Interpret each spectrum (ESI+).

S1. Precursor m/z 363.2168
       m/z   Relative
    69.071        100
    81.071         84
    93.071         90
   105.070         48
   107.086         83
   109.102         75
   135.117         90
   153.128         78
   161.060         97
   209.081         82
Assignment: C21H31O5+; most likely C21H30O5 as [M+H]+. No structure assigned. Collision energy 27.5.
Peaks: 209.081: C11H13O4+; 161.060: C10H9O2+; 153.128: C10H17O+; 135.117: C10H15+; 109.102: C8H13+; 107.086: C8H11+; 105.070: C8H9+; 93.071: C7H9+; 81.071: C6H9+; 69.071: C5H9+

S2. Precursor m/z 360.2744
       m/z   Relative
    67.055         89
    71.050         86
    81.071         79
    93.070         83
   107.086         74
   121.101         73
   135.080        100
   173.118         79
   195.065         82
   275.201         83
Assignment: C19H38NO5+; most likely C19H34O5 as [M+NH4]+. No structure assigned. Collision energy 27.5.
Peaks: 275.201: C18H27O2+; 173.118: C9H17O3+; 135.080: C9H11O+; 121.101: C9H13+; 107.086: C8H11+; 93.070: C7H9+; 81.071: C6H9+; 71.050: C4H7O+; 67.055: C5H7+

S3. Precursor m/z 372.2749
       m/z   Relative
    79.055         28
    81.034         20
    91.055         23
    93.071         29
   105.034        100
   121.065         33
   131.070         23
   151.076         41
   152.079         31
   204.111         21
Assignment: Ion formula probably C20H38NO5+. Collision energy 27.5.
Peaks: 151.076: C9H11O2+; 131.070: C6H11O3+; 121.065: C8H9O+; 105.034: C7H5O+; 93.071: C7H9+; 91.055: C7H7+; 81.034: C5H5O+; 79.055: C6H7+
Ranked candidates for C20H34O5 [M+NH4]+: PGD1, CCCCCC(O)C=CC1C(=O)CC(O)C1CCCCCCC(=O)O 10%; Prostaglandin H1, CCCCCC(O)C=CC1C2CC(OO2)C1CCCCCCC(=O)O 4%; none of these 86%

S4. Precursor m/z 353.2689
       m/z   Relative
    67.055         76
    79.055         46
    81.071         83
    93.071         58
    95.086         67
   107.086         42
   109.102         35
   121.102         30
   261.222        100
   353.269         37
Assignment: A weak lead: MG 18:3, C21H36O4, [M+H]+. Collision energy 27.5.
Peaks: 353.269: C21H37O4+ (precursor); 261.222: C18H29O+; 121.102: C9H13+; 109.102: C8H13+; 107.086: C8H11+; 95.086: C7H11+; 93.071: C7H9+; 81.071: C6H9+; 79.055: C6H7+; 67.055: C5H7+

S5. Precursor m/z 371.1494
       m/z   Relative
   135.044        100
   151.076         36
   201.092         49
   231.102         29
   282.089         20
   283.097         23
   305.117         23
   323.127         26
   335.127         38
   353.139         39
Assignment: Tentatively Planinin, COc1ccc(C2OCC3C(c4ccc5c(c4)OCO5)OCC23)cc1OC (C21H22O6, [M+H]+). Collision energy 27.5.
Peaks: 353.139: C21H21O5+; 305.117: C20H17O3+; 283.097: C17H15O4+; 282.089: C17H14O4+•; 231.102: C14H15O3+; 201.092: C13H13O2+; 151.076: C9H11O2+; 135.044: C8H7O2+
Ranked candidates for C21H22O6 [M+H]+: Planinin, COc1ccc(C2OCC3C(c4ccc5c(c4)OCO5)OCC23)cc1OC 62%; none of these 38%

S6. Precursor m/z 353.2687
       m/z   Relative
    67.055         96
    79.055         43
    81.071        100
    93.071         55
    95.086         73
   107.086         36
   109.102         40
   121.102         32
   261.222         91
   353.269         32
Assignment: A weak lead: MG 18:3, C21H36O4, [M+H]+. Collision energy 27.5.
Peaks: 353.269: C21H37O4+ (precursor); 261.222: C18H29O+; 121.102: C9H13+; 109.102: C8H13+; 107.086: C8H11+; 95.086: C7H11+; 93.071: C7H9+; 81.071: C6H9+; 79.055: C6H7+; 67.055: C5H7+

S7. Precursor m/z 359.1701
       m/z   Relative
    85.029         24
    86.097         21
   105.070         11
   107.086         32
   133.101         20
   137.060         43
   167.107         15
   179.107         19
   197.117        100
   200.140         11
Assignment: Mass differences fit C6H10O5 to 197.117, C6H12O6 to 179.107. Small ions: 133.101 C10H13+, 107.086 C8H11+, 105.070 C8H9+, 86.097 C5H12N+, 85.029 C4H5O2+. Collision energy 27.5.

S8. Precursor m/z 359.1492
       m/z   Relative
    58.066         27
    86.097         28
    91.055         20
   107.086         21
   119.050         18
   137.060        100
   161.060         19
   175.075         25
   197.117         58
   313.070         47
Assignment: Small ions: 107.086 C8H11+, 91.055 C7H7+, 86.097 C5H12N+. Collision energy 27.5.

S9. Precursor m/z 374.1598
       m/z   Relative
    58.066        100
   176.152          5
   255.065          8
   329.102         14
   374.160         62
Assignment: Tentatively COC(=O)CC1(CCN(C)C)OC(=O)c2c1ccc1ccc(OC)c(O)c21 or a related isomer (C20H23NO6, [M+H]+). Collision energy 27.5.
Peaks: 374.160: C20H24NO6+ (precursor); 329.102: C18H17O6+; 255.065: C15H11O4+; 58.066: C3H8N+
Ranked candidates for C20H23NO6 [M+H]+: COC(=O)CC1(CCN(C)C)OC(=O)c2c1ccc1ccc(OC)c(O)c21 41%; COC(=O)CC1OC(=O)c2c1ccc1c(CCN(C)C)cc(OC)c(O)c21 8%; none of these 51%

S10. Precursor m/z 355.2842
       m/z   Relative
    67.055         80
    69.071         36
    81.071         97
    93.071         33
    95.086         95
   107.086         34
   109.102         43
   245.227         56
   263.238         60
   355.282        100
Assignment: Small ions: 109.102 C8H13+, 107.086 C8H11+, 95.086 C7H11+, 93.071 C7H9+. Collision energy 27.5.

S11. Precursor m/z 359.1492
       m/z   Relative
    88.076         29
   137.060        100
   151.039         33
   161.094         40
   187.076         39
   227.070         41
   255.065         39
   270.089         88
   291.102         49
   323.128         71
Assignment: Mass differences fit 2 H2O to 323.128. Small ions: 88.076 C4H10NO+. Collision energy 27.5.

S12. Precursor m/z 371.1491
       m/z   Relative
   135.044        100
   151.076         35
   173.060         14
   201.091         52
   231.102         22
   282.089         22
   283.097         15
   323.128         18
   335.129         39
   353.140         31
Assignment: Tentatively Planinin, COc1ccc(C2OCC3C(c4ccc5c(c4)OCO5)OCC23)cc1OC (C21H22O6, [M+H]+). Collision energy 27.5.
Peaks: 353.140: C21H21O5+; 335.129: C21H19O4+; 323.128: C20H19O4+; 283.097: C17H15O4+; 282.089: C17H14O4+•; 231.102: C14H15O3+; 201.091: C13H13O2+; 173.060: C11H9O2+; 151.076: C9H11O2+; 135.044: C8H7O2+
Ranked candidates for C21H22O6 [M+H]+: Planinin, COc1ccc(C2OCC3C(c4ccc5c(c4)OCO5)OCC23)cc1OC 64%; none of these 36%

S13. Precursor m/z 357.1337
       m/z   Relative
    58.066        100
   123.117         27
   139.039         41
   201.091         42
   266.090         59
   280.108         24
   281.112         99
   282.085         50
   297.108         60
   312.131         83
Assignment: C20H21O6+; most likely C20H20O6 as [M+H]+. No structure assigned. Some main peaks are unassigned, so the spectrum may be mixed. Collision energy 27.5.

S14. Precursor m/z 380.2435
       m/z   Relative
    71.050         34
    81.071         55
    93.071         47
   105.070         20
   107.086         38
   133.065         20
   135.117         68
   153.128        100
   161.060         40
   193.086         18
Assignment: Tentatively C=C(C)C(O)CCC(C)=CCOc1c(OC)cc(C=CCO)cc1OC or a related isomer (C21H30O5, [M+NH4]+). Collision energy 27.5.
Peaks: 193.086: C11H13O3+; 161.060: C10H9O2+; 153.128: C10H17O+; 135.117: C10H15+; 133.065: C9H9O+; 107.086: C8H11+; 105.070: C8H9+; 93.071: C7H9+; 81.071: C6H9+; 71.050: C4H7O+

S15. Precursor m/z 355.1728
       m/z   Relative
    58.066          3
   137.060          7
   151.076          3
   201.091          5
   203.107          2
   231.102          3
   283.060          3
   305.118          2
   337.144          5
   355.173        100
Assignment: Ion formula probably C16H28NaO7+. This spectrum alone may not be enough to confirm it. Collision energy 27.5.
Peaks: 355.173: C16H28NaO7+ (precursor); 231.102: C14H15O3+; 203.107: C13H15O2+; 201.091: C13H13O2+; 151.076: C9H11O2+; 137.060: C8H9O2+

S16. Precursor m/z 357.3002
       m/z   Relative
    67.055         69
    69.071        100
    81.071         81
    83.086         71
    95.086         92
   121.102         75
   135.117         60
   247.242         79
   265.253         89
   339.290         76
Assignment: A weak lead: MG 18:1, C21H40O4, [M+H]+. Collision energy 27.5.
Peaks: 339.290: C21H39O3+; 265.253: C18H33O+; 247.242: C18H31+; 135.117: C10H15+; 121.102: C9H13+; 95.086: C7H11+; 83.086: C6H11+; 81.071: C6H9+; 69.071: C5H9+; 67.055: C5H7+

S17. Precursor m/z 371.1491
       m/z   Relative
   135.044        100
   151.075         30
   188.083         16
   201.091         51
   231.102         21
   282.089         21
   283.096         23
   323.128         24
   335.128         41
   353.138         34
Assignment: Tentatively Planinin, COc1ccc(C2OCC3C(c4ccc5c(c4)OCO5)OCC23)cc1OC (C21H22O6, [M+H]+). Collision energy 27.5.
Peaks: 353.138: C21H21O5+; 335.128: C21H19O4+; 323.128: C20H19O4+; 283.096: C17H15O4+; 282.089: C17H14O4+•; 231.102: C14H15O3+; 201.091: C13H13O2+; 188.083: C12H12O2+•; 151.075: C9H11O2+; 135.044: C8H7O2+
Ranked candidates for C21H22O6 [M+H]+: Planinin, COc1ccc(C2OCC3C(c4ccc5c(c4)OCO5)OCC23)cc1OC 65%; none of these 35%

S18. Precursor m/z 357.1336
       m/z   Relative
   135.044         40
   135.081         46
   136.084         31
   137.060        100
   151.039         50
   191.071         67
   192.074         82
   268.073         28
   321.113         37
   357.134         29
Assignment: Tentatively Pluviatilol, COc1cc(C2OCC3C(c4ccc5c(c4)OCO5)OCC23)ccc1O (C20H20O6, [M+H]+). Collision energy 27.5.
Peaks: 357.134: C20H21O6+ (precursor); 321.113: C20H17O4+; 268.073: C16H12O4+•; 191.071: C11H11O3+; 151.039: C8H7O3+; 137.060: C8H9O2+; 135.081: C9H11O+; 135.044: C8H7O2+
Ranked candidates for C20H20O6 [M+H]+: Pluviatilol, COc1cc(C2OCC3C(c4ccc5c(c4)OCO5)OCC23)ccc1O 67%; COc1ccc(C2OCC3C(c4ccc5c(c4)OCO5)OCC23)cc1O 6%; COc1cc(C2OCC3(c4ccc5c(c4)OCO5)COCC23)ccc1O 4%; COc1cc(C2OCC3C(c4ccc5c(c4)OOC5)OCC23)ccc1O 4%; COc1cc(C2CCC3C(c4ccc5c(c4)OCO5)OOC23)ccc1O 3%; none of these 16%

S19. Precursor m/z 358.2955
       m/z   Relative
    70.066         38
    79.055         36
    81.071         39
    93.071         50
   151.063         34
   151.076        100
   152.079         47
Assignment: Ion formula probably C20H40NO4+. Collision energy 27.5.
Peaks: 151.076: C9H11O2+; 93.071: C7H9+; 81.071: C6H9+; 79.055: C6H7+

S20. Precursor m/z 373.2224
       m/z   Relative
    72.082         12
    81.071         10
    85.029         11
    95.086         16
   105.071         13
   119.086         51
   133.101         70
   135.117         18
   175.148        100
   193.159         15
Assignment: C19H33O7+; most likely C19H32O7 as [M+H]+. No structure assigned. Collision energy 27.5.
Peaks: 193.159: C13H21O+; 175.148: C13H19+; 135.117: C10H15+; 133.101: C10H13+; 119.086: C9H11+; 105.071: C8H9+; 95.086: C7H11+; 85.029: C4H5O2+; 81.071: C6H9+

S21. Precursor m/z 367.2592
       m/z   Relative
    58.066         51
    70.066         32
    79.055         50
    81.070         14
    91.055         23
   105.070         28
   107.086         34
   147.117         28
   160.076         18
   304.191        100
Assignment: Ion formula probably C20H35N2O4+. Collision energy 27.5.
Peaks: 304.191: C18H26NO3+; 160.076: C10H10NO+; 147.117: C11H15+; 107.086: C8H11+; 105.070: C8H9+; 91.055: C7H7+; 81.070: C6H9+; 79.055: C6H7+; 70.066: C4H8N+; 58.066: C3H8N+

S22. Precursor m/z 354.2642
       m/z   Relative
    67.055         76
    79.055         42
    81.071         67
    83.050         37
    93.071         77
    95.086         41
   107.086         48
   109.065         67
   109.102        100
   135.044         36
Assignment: C20H36NO4+; most likely C20H32O4 as [M+NH4]+. No structure assigned. Collision energy 27.5.
Peaks: 135.044: C8H7O2+; 109.102: C8H13+; 109.065: C7H9O+; 107.086: C8H11+; 95.086: C7H11+; 93.071: C7H9+; 83.050: C5H7O+; 81.071: C6H9+; 79.055: C6H7+; 67.055: C5H7+

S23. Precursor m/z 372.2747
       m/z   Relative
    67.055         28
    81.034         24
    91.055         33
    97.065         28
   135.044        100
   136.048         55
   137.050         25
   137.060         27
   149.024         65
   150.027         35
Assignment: Ion formula probably C20H38NO5+. Collision energy 27.5.
Peaks: 149.024: C8H5O3+; 137.060: C8H9O2+; 135.044: C8H7O2+; 97.065: C6H9O+; 91.055: C7H7+; 81.034: C5H5O+; 67.055: C5H7+
Ranked candidates for C20H34O5 [M+NH4]+: PGD1, CCCCCC(O)C=CC1C(=O)CC(O)C1CCCCCCC(=O)O 10%; Prostaglandin H1, CCCCCC(O)C=CC1C2CC(OO2)C1CCCCCCC(=O)O 3%; none of these 87%

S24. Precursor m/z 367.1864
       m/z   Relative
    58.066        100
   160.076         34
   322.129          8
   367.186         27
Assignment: Tentatively CN(C)CCc1c[nH]c2ccc(OC3OC(CO)C(O)C(O)C3O)cc12 or a related isomer (C18H26N2O6, [M+H]+). Collision energy 27.5.
Peaks: 367.186: C18H27N2O6+ (precursor); 322.129: C16H20NO6+; 160.076: C10H10NO+; 58.066: C3H8N+
Ranked candidates for C18H26N2O6 [M+H]+: CN(C)CCc1c[nH]c2ccc(OC3OC(CO)C(O)C(O)C3O)cc12 22%; CN(C)CCc1c[nH]c2cc(OC3OC(CO)C(O)C(O)C3O)ccc12 19%; CN(C)CCc1c[nH]c2cccc(OC3(CO)OC(CO)C(O)C3O)c12 6%; CN(C)CCc1c[nH]c2c(OC3OC(CO)C(O)C(O)C3O)cccc12 3%; none of these 50%

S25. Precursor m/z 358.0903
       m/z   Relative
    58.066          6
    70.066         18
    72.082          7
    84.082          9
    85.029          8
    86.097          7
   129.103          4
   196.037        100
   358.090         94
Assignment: Mass differences fit C6H10O5 to 196.037. Small ions: 86.097 C5H12N+, 85.029 C4H5O2+, 72.082 C4H10N+. Collision energy 27.5.

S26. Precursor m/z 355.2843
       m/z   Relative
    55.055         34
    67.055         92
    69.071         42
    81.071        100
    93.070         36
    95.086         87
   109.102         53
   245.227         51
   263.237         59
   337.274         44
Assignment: C21H39O4+; most likely C21H38O4 as [M+H]+. No structure assigned. Collision energy 27.5.
Peaks: 337.274: C21H37O3+; 263.237: C18H31O+; 245.227: C18H29+; 109.102: C8H13+; 95.086: C7H11+; 93.070: C7H9+; 81.071: C6H9+; 69.071: C5H9+; 67.055: C5H7+; 55.055: C4H7+

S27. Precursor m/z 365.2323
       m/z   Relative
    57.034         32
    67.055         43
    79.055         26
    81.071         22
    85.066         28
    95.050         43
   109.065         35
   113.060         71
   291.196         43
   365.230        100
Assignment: Small ions: 113.060 C6H9O2+, 109.065 C7H9O+, 95.050 C6H7O+, 85.066 C5H9O+. Collision energy 27.5.

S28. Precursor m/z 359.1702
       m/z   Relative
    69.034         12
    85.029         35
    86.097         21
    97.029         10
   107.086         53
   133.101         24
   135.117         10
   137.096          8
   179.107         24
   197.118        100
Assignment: Mass differences fit C6H10O5 to 197.118, C6H12O6 to 179.107. Small ions: 137.096 C9H13O+, 135.117 C10H15+, 133.101 C10H13+, 107.086 C8H11+, 97.029 C5H5O2+, 86.097 C5H12N+, 85.029 C4H5O2+. Collision energy 27.5.

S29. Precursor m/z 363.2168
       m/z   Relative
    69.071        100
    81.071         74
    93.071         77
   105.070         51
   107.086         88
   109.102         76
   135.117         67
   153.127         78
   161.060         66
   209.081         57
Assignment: C21H31O5+; most likely C21H30O5 as [M+H]+. No structure assigned. Collision energy 27.5.
Peaks: 209.081: C11H13O4+; 161.060: C10H9O2+; 153.127: C10H17O+; 135.117: C10H15+; 109.102: C8H13+; 107.086: C8H11+; 105.070: C8H9+; 93.071: C7H9+; 81.071: C6H9+; 69.071: C5H9+

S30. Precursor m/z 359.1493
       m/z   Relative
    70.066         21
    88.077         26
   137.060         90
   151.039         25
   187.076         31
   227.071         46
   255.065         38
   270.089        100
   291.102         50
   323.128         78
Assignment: Mass differences fit 2 H2O to 323.128. Collision energy 27.5.

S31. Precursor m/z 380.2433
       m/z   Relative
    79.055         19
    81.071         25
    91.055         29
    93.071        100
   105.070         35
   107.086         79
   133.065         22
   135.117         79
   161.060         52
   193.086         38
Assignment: Tentatively C=C(C)C(O)CCC(C)=CCOc1c(OC)cc(C=CCO)cc1OC or a related isomer (C21H30O5, [M+NH4]+). Collision energy 27.5.
Peaks: 193.086: C11H13O3+; 161.060: C10H9O2+; 135.117: C10H15+; 133.065: C9H9O+; 107.086: C8H11+; 105.070: C8H9+; 93.071: C7H9+; 91.055: C7H7+; 81.071: C6H9+; 79.055: C6H7+

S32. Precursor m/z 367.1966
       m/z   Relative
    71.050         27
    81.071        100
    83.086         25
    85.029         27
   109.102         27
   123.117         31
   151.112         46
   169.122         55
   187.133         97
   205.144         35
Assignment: Mass differences fit C6H10O5 to 205.144, C6H12O6 to 187.133. Small ions: 169.122 C10H17O2+, 151.112 C10H15O+, 123.117 C9H15+, 109.102 C8H13+, 83.086 C6H11+. Collision energy 27.5.

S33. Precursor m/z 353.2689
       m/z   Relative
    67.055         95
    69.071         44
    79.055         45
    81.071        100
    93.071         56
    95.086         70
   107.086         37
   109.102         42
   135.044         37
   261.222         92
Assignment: A weak lead: MG 18:3, C21H36O4, [M+H]+. Collision energy 27.5.
Peaks: 261.222: C18H29O+; 135.044: C8H7O2+; 109.102: C8H13+; 107.086: C8H11+; 95.086: C7H11+; 93.071: C7H9+; 81.071: C6H9+; 79.055: C6H7+; 69.071: C5H9+; 67.055: C5H7+

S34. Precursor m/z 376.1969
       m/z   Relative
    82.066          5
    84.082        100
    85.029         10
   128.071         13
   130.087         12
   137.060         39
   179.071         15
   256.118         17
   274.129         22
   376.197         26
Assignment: Ion formula probably C17H30NO8+. Collision energy 27.5.
Peaks: 376.197: C17H30NO8+ (precursor); 274.129: C12H20NO6+; 256.118: C12H18NO5+; 179.071: C10H11O3+; 137.060: C8H9O2+; 130.087: C6H12NO2+; 128.071: C6H10NO2+; 85.029: C4H5O2+; 84.082: C5H10N+; 82.066: C5H8N+

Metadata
Species named by the depositors: Zanthoxylum armatum
MS platform: Q Exactive
Dataset: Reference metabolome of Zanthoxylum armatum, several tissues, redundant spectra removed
